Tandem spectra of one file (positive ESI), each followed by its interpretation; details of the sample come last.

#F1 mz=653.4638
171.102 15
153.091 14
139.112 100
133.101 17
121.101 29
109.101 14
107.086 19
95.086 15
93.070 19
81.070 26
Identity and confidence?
Ion formula probably C37H65O9+. tR 10.3 min.
Peak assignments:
81.070 C6H9+
93.070 C7H9+
95.086 C7H11+
107.086 C8H11+
109.101 C8H13+
121.101 C9H13+
133.101 C10H13+
139.112 C9H15O+
153.091 C9H13O2+
171.102 C9H15O3+

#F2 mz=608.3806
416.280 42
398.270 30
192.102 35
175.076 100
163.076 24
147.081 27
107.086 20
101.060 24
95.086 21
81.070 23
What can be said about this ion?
Ion formula probably C33H54NO9+. tR 10.4 min.
Peak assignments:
81.070 C6H9+
95.086 C7H11+
101.060 C5H9O2+
107.086 C8H11+
147.081 C10H11O+
163.076 C10H11O2+
175.076 C11H11O2+
192.102 C11H14NO2+
398.270 C25H36NO3+
416.280 C25H38NO4+ loss of C8H16O5

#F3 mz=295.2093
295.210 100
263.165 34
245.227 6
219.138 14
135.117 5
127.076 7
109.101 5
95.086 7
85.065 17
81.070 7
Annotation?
Low-mass fragments fit 135.117 C10H15+, 109.101 C8H13+, 95.086 C7H11+, 85.065 C5H9O+, 81.070 C6H9+. tR 10.5 min.

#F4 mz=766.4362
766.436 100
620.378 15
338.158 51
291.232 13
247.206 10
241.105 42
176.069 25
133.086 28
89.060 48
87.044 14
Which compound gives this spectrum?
Ion formula probably C38H65NNaO13+. This ion alone may not settle the call. tR 10.6 min.
Peak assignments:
87.044 C4H7O2+
89.060 C4H9O2+
133.086 C6H13O3+
176.069 C8H11NNaO2+
241.105 C10H18NaO5+
247.206 C17H27O+
291.232 C19H31O2+
338.158 C15H25NNaO6+
620.378 C32H55NNaO9+ loss of C6H10O4
766.436 precursor

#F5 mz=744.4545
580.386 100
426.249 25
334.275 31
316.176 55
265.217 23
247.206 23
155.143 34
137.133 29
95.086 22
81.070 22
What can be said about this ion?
Ion formula probably C38H66NO13+. tR 10.6 min.
Peak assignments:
81.070 C6H9+
95.086 C7H11+
137.133 C10H17+
155.143 C10H19O+
247.206 C17H27O+
265.217 C17H29O2+
316.176 C15H26NO6+
334.275 C21H36NO2+
426.249 C22H36NO7+
580.386 C32H54NO8+ loss of C6H12O5

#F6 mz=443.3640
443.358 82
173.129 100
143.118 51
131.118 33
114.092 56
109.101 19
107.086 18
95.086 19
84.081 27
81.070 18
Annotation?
Formula candidates: C28H47N2O2+ 0.75. The first would be C28H46N2O2 as [M+H]+. If C28H47N2O2+: peaks explained: 173.129 C8H17N2O2+, 143.118 C7H15N2O+, 131.118 C6H15N2O+, 114.092 C6H12NO+, 109.101 C8H13+, 107.086 C8H11+, 95.086 C7H11+, 84.081 C5H10N+, 81.070 C6H9+. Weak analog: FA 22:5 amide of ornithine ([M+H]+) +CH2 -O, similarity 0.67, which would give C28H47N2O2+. tR 10.6 min.

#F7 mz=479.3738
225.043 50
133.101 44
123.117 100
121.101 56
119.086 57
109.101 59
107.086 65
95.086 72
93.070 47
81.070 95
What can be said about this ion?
Ion formula probably C29H51O5+. tR 10.7 min.
Peak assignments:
81.070 C6H9+
93.070 C7H9+
95.086 C7H11+
107.086 C8H11+
109.101 C8H13+
119.086 C9H11+
121.101 C9H13+
123.117 C9H15+
133.101 C10H13+

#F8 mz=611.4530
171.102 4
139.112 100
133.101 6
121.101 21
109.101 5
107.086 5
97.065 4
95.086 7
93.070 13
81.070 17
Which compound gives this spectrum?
Ion formula probably C35H63O8+. tR 10.7 min.
Peak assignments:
81.070 C6H9+
93.070 C7H9+
95.086 C7H11+
97.065 C6H9O+
107.086 C8H11+
109.101 C8H13+
121.101 C9H13+
133.101 C10H13+
139.112 C9H15O+
171.102 C9H15O3+

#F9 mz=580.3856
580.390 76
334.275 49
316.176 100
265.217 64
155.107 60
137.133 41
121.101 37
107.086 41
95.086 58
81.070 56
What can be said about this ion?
Formula candidates: C32H54NO8+ 0.87. If C32H54NO8+: fragment formulas: 334.275 C21H36NO2+, 316.176 C15H26NO6+, 265.217 C17H29O2+, 155.107 C9H15O2+, 137.133 C10H17+, 121.101 C9H13+, 107.086 C8H11+, 95.086 C7H11+, 81.070 C6H9+. tR 10.7 min.

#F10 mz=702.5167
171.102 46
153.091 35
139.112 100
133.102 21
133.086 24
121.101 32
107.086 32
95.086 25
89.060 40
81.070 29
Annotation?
Formula candidates: C38H72NO10+ 0.82. If C38H72NO10+: fragments: 171.102 C9H15O3+, 153.091 C9H13O2+, 139.112 C9H15O+, 133.102 C10H13+, 121.101 C9H13+, 107.086 C8H11+, 95.086 C7H11+, 81.070 C6H9+. tR 10.8 min.

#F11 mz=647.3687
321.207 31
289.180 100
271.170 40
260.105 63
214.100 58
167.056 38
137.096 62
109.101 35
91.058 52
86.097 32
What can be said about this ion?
Low-mass fragments fit 137.096 C9H13O+, 109.101 C8H13+, 86.097 C5H12N+. Commonly read as 86.097 (leucine or isoleucine immonium), though other structures fit. tR 10.8 min.

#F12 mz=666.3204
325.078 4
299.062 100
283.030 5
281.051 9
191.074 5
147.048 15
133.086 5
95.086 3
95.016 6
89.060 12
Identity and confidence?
Reads as siloxane background ion. tR 10.9 min.

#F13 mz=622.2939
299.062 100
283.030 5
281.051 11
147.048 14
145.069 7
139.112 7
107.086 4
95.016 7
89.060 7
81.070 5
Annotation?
Low-mass fragments fit 139.112 C9H15O+, 89.060 C4H9O2+. tR 10.9 min.

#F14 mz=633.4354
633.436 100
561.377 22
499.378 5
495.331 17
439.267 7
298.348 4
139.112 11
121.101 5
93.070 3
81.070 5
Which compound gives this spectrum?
Low-mass fragments fit 139.112 C9H15O+, 121.101 C9H13+, 93.070 C7H9+, 81.070 C6H9+. Formula candidates: C35H62NaO8+ 0.21. tR 10.9 min.

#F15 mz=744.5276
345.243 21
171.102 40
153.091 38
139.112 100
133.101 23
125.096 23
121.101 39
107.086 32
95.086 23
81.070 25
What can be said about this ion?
Formula candidates: C40H74NO11+ 0.79. If C40H74NO11+: fragments: 345.243 C22H33O3+, 171.102 C9H15O3+, 153.091 C9H13O2+, 139.112 C9H15O+, 133.101 C10H13+, 125.096 C8H13O+, 121.101 C9H13+, 107.086 C8H11+, 95.086 C7H11+, 81.070 C6H9+. tR 11.0 min.

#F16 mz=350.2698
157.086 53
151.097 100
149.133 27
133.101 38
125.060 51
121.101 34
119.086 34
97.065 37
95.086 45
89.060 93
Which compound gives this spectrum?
C21H36NO3+; most likely C21H32O3 as [M+NH4]+. No structure assigned. tR 11.1 min.
Peak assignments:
95.086 C7H11+
97.065 C6H9O+
119.086 C9H11+
121.101 C9H13+
125.060 C7H9O2+
133.101 C10H13+
149.133 C11H17+
157.086 C8H13O3+ loss of C13H23N

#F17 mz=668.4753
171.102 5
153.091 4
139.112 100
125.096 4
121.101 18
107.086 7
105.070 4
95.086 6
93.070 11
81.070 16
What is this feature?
Formula candidates: C37H66NO9+ 0.58. If C37H66NO9+: fragments: 171.102 C9H15O3+, 153.091 C9H13O2+, 139.112 C9H15O+, 125.096 C8H13O+, 121.101 C9H13+, 107.086 C8H11+, 95.086 C7H11+, 93.070 C7H9+, 81.070 C6H9+. tR 11.1 min.

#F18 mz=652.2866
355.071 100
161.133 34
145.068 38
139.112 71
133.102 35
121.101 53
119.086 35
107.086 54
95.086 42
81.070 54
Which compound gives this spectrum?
Low-mass fragments fit 161.133 C12H17+, 139.112 C9H15O+, 133.102 C10H13+, 121.101 C9H13+, 119.086 C9H11+, 107.086 C8H11+, 95.086 C7H11+, 81.070 C6H9+. tR 11.3 min.

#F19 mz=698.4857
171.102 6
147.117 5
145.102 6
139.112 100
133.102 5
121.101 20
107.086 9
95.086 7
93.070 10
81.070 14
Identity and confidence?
C38H68NO10+; most likely C38H64O10 as [M+NH4]+. No structure assigned. tR 11.3 min.
Peak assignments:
81.070 C6H9+
93.070 C7H9+
95.086 C7H11+
107.086 C8H11+
121.101 C9H13+
133.102 C10H13+
139.112 C9H15O+
145.102 C11H13+
147.117 C11H15+
171.102 C9H15O3+

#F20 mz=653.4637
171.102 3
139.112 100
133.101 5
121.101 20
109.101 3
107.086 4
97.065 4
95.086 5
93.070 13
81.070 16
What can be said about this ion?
Ion formula probably C37H65O9+. tR 11.4 min.
Peak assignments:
81.070 C6H9+
93.070 C7H9+
95.086 C7H11+
121.101 C9H13+
133.101 C10H13+
139.112 C9H15O+

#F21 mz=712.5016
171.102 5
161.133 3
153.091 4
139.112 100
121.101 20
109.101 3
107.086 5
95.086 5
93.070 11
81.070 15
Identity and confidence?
Formula candidates: C39H70NO10+ 0.59. If C39H70NO10+: fragment formulas: 171.102 C9H15O3+, 153.091 C9H13O2+, 139.112 C9H15O+, 121.101 C9H13+, 107.086 C8H11+, 95.086 C7H11+, 93.070 C7H9+, 81.070 C6H9+. tR 11.4 min.

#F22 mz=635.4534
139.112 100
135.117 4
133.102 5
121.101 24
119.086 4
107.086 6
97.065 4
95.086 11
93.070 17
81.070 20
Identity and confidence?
Ion formula probably C37H63O8+. tR 11.4 min.
Peak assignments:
81.070 C6H9+
93.070 C7H9+
95.086 C7H11+
97.065 C6H9O+
107.086 C8H11+
121.101 C9H13+
133.102 C10H13+
135.117 C10H15+
139.112 C9H15O+

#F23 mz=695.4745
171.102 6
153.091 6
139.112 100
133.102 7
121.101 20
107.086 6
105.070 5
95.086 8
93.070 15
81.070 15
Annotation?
Ion formula probably C39H67O10+. tR 11.4 min.
Peak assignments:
81.070 C6H9+
93.070 C7H9+
95.086 C7H11+
105.070 C8H9+
107.086 C8H11+
121.101 C9H13+
133.102 C10H13+
139.112 C9H15O+
153.091 C9H13O2+
171.102 C9H15O3+

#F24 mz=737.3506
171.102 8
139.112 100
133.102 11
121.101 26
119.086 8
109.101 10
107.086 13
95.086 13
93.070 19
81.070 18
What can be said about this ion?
Low-mass fragments fit 171.102 C9H15O3+, 139.112 C9H15O+, 133.102 C10H13+, 121.101 C9H13+, 119.086 C9H11+, 109.101 C8H13+, 107.086 C8H11+, 95.086 C7H11+, 93.070 C7H9+, 81.070 C6H9+. Formula candidates: C36H53N2O14+ 0.18. tR 11.4 min.

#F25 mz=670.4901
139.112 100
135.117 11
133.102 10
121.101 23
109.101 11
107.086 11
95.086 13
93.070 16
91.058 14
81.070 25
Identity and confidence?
C37H68NO9+; most likely C37H64O9 as [M+NH4]+. No structure assigned. tR 11.5 min.
Peak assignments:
81.070 C6H9+
93.070 C7H9+
95.086 C7H11+
107.086 C8H11+
109.101 C8H13+
121.101 C9H13+
133.102 C10H13+
135.117 C10H15+
139.112 C9H15O+

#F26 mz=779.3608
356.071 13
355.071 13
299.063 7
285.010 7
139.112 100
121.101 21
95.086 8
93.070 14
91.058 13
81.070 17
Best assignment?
Low-mass fragments fit 139.112 C9H15O+, 121.101 C9H13+, 95.086 C7H11+, 93.070 C7H9+, 81.070 C6H9+. tR 11.6 min.

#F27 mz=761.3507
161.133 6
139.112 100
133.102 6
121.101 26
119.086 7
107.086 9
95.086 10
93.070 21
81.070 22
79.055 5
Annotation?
Low-mass fragments fit 161.133 C12H17+, 139.112 C9H15O+, 133.102 C10H13+, 121.101 C9H13+, 119.086 C9H11+, 107.086 C8H11+, 95.086 C7H11+, 93.070 C7H9+, 81.070 C6H9+, 79.055 C6H7+. tR 11.6 min.

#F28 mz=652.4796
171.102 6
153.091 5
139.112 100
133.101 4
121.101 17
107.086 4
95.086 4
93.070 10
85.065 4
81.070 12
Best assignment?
C37H66NO8+; most likely C37H62O8 as [M+NH4]+. No structure assigned. tR 12.0 min.
Peak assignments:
81.070 C6H9+
93.070 C7H9+
95.086 C7H11+
121.101 C9H13+
133.101 C10H13+
139.112 C9H15O+
153.091 C9H13O2+
171.102 C9H15O3+

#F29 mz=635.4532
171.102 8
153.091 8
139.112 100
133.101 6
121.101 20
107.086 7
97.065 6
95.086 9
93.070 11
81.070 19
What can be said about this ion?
Ion formula probably C37H63O8+. tR 12.1 min.
Peak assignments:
81.070 C6H9+
93.070 C7H9+
95.086 C7H11+
97.065 C6H9O+
107.086 C8H11+
121.101 C9H13+
133.101 C10H13+
139.112 C9H15O+
153.091 C9H13O2+
171.102 C9H15O3+

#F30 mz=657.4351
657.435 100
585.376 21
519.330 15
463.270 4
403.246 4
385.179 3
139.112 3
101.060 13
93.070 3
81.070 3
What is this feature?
Ion formula probably C37H62NaO8+. This ion alone may not settle the call. tR 12.1 min.
Peak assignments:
81.070 C6H9+
93.070 C7H9+
101.060 C5H9O2+
139.112 C9H15O+
403.246 C22H36NaO5+
463.270 C26H39O7+ loss of C11H23NaO
519.330 C28H48NaO7+ loss of C9H14O
585.376 C33H54NaO7+ loss of C4H8O
657.435 precursor

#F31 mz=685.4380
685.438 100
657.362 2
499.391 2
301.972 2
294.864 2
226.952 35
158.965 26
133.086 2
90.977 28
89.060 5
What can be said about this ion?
Ion formula C42H63NaO4P+; adduct and structure open. This ion alone may not settle the call. tR 13.1 min.

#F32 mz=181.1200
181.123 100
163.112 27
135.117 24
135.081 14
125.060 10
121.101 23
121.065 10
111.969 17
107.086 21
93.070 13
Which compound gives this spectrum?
Low-mass fragments fit 135.081 C9H11O+, 121.065 C8H9O+, 107.086 C8H11+. tR 13.6 min.

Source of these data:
Source given for the study: environmental samples
Acquired on: Q Exactive
Study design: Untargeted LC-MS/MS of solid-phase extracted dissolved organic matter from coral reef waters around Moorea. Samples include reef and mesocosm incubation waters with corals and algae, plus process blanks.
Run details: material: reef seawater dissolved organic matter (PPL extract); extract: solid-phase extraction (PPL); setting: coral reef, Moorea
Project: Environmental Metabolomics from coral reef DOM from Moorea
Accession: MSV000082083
